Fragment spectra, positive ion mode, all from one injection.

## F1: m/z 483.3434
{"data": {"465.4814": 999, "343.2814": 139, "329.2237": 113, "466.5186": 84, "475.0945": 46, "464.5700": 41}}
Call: Composition C29H48NaO4+; not identified further. This scan alone may not settle the call. Eluted at 47.8 min.

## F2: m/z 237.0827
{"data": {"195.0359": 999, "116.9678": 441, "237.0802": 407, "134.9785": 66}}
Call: Reads as calcium adduct ion (CaC8H21O3S+). Estimated probability 0.93. Eluted at 47.8 min.

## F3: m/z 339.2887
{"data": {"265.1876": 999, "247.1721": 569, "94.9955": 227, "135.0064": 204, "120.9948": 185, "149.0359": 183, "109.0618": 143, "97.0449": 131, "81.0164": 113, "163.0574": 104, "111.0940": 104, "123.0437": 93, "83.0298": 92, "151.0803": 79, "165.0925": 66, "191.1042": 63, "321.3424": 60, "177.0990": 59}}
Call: Composition C21H39O3+; not identified further. This scan alone may not settle the call. Eluted at 47.8 min.

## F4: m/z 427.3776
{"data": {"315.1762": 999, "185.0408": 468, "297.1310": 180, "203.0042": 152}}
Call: Composition C26H51O4+; not identified further. This scan alone may not settle the call. Some main peaks are unassigned, so the spectrum may be mixed. Eluted at 47.8 min.

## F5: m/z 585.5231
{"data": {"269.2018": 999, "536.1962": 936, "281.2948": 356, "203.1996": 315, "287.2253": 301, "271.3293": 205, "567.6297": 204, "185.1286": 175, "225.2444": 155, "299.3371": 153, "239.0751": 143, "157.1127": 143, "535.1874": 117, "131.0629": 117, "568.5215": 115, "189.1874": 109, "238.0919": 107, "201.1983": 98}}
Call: Best ion formula, uncertain: C39H69O3+. This scan alone may not settle the call. Some main peaks are unassigned, so the spectrum may be mixed. Eluted at 47.9 min.

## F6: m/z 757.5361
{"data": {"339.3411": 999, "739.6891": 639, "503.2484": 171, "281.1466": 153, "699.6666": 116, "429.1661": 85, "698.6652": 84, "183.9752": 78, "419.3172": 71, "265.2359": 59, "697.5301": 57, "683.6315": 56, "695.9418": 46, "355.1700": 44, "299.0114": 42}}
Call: Best ion formula, uncertain: C42H78O9P+. This scan alone may not settle the call. Some main peaks are unassigned, so the spectrum may be mixed. Eluted at 48.0 min.

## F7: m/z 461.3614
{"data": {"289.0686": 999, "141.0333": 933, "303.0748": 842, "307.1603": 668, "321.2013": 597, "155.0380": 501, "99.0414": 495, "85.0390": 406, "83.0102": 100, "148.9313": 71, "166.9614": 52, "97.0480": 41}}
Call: Composition C29H49O4+; not identified further. This scan alone may not settle the call. Some main peaks are unassigned, so the spectrum may be mixed. Eluted at 48.2 min.

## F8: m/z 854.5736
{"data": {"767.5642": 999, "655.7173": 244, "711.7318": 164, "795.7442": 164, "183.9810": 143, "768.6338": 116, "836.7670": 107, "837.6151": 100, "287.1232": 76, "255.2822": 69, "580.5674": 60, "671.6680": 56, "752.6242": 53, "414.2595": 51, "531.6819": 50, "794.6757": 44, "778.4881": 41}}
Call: Best ion formula, uncertain: C43H85NO13P+. Eluted at 48.5 min.

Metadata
Sample origin: Homo sapiens
Instrument: LTQ Orbitrap Velos
Time: 12 hours
Material: Calu-3 2B4 cells
Treatment: MERS-CoV delta35 mutant infection
Method: lipidomics, positive mode
Project: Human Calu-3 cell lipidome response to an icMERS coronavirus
